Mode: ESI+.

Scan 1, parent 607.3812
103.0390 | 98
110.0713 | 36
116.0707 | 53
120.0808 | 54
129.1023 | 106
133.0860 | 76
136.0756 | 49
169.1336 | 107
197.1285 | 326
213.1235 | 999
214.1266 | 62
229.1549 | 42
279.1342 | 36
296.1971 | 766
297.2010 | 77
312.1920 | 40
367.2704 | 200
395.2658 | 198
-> Assigned ions: 296.1971 C15H26N3O3+, 213.1235 C10H17N2O3+. [M+H]+ of C30H50N6O7; a weak lead is CC(C)C(NC(=O)C1CCCN1)C(=O)NC(C(=O)NC(C(=O)N1CCCC1C(=O)N1CCCC1C(=O)O)C(C)C)C(C)C or something close to it. Likely class: Polypeptides. Retention 2.9 min.
Chance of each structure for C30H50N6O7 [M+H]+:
- CC(C)C(NC(=O)C1CCCN1)C(=O)NC(C(=O)NC(C(=O)N1CCCC1C(=O)N1CCCC1C(=O)O)C(C)C)C(C)C: 0.64
- CC(C)C(N)C(=O)N1CCCC1C(=O)NC(C(=O)NC(C(=O)N1CCCC1C(=O)N1CCCC1C(=O)O)C(C)C)C(C)C (in silico): 0.04
- not listed: 0.32

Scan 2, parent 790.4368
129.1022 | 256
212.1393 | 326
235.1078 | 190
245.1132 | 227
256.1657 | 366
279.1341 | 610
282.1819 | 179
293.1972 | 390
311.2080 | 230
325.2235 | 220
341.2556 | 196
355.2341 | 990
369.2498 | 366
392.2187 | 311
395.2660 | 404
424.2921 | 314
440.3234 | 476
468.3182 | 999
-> Tentative composition C38H60N7O11+. This spectrum alone may not be enough to confirm it. Retention 3.0 min.

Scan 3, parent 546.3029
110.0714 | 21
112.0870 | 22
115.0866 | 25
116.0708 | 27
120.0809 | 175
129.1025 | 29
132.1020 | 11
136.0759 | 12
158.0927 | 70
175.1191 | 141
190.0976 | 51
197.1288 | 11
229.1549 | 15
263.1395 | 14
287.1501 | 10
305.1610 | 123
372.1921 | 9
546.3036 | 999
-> By mass alone: 158.0927 C6H12N3O2+, 136.0759 C8H10NO+, 132.1020 C6H14NO2+, 116.0708 C5H10NO2+, 115.0866 C5H11N2O+, 112.0870 C5H10N3+, 110.0714 C5H8N3+. Tentative formulas, best first: C26H40N7O6+ (100% of fragment height). Retention 3.0 min.

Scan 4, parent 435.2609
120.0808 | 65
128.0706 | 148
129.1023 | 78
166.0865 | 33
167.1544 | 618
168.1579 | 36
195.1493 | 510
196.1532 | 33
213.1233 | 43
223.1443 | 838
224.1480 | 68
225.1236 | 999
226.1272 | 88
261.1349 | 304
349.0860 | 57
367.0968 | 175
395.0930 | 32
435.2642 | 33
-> Peaks explained: 225.1236 C11H17N2O3+, 223.1443 C12H19N2O2+, 195.1493 C11H19N2O+, 167.1544 C10H19N2+. Likely formula C22H34N4O5 ([M+H]+, ion C22H35N4O5+). Retention 3.0 min.

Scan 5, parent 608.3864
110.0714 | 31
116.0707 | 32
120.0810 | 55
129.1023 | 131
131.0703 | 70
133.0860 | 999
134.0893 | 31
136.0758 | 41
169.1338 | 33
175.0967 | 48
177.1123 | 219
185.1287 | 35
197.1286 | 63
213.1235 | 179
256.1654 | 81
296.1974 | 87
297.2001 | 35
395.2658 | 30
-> Assigned ions: 177.1123 C8H17O4+, 175.0967 C8H15O4+, 133.0860 C6H13O3+, 131.0703 C6H11O3+. Likely HO-PEG13-OH, OCCOCCOCCOCCOCCOCCOCCOCCOCCOCCOCCOCCOCCO (C26H54O14, [M+NH4]+). Likely class: Organooxygen compounds. Retention 3.0 min.
Chance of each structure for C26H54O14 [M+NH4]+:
- HO-PEG13-OH, OCCOCCOCCOCCOCCOCCOCCOCCOCCOCCOCCOCCOCCO: 0.85
- not listed: 0.15

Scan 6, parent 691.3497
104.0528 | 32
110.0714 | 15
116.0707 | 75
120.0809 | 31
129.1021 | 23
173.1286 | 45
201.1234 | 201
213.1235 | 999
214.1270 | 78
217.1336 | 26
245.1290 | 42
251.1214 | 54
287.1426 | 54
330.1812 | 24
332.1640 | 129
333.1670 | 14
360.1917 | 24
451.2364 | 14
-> Fragment formulas: 213.1235 C10H17N2O3+, 201.1234 C9H17N2O3+. Tentative composition C33H51N6O8S+. Likely class: Polypeptides. Retention 3.0 min.

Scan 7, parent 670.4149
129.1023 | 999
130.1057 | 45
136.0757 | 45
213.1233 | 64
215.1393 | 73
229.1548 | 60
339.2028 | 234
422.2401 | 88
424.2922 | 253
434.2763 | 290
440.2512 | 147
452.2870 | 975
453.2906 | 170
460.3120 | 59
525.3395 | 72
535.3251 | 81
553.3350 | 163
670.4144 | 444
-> Peaks explained: 553.3350 C26H45N6O7+, 440.2512 C20H34N5O6+. Likely formula C31H55N7O9 ([M+H]+, ion C31H56N7O9+). Retention 3.1 min.

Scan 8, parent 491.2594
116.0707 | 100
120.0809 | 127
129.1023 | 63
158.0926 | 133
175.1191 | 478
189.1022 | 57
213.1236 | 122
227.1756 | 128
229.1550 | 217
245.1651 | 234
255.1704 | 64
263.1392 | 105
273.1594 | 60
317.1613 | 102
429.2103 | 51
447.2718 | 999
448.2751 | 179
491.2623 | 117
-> Likely formula C23H34N6O6 ([M+H]+, ion C23H35N6O6+). Retention 3.1 min.

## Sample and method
Organism: Variovorax sp. GV004
Acquired on: Q Exactive
Study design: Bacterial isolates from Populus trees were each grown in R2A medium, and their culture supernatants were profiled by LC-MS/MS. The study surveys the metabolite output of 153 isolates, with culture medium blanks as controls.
Medium: R2A
Material: culture supernatant
Strain: Variovorax sp. GV004
Method: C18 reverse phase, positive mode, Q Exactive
Extract: methanol-water (1:1)
Dataset: Populus trees 153 microbial isolates
MassIVE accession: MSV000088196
